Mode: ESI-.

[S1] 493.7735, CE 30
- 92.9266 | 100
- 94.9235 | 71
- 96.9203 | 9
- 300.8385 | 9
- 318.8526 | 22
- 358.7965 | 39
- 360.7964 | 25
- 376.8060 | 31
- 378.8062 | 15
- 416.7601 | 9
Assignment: Likely inorganic or metal-containing ion. It comes off at 67 s.

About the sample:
Organism or sample type: Homo sapiens
Mass spectrometer: Agilent 6545 QTOF
Study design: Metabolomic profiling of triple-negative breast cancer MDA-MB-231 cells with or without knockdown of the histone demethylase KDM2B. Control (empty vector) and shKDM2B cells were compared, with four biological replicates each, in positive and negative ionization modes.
Sample metadata: extract: 80% methanol; material: breast cancer cells; strain: MDA-MB-231; genotype: control (empty vector); chromatography: Reversed phase; Agilent InfityLab Poroshell 120 SB-C18 (100 x 2.1mm, 2.7um)
Study: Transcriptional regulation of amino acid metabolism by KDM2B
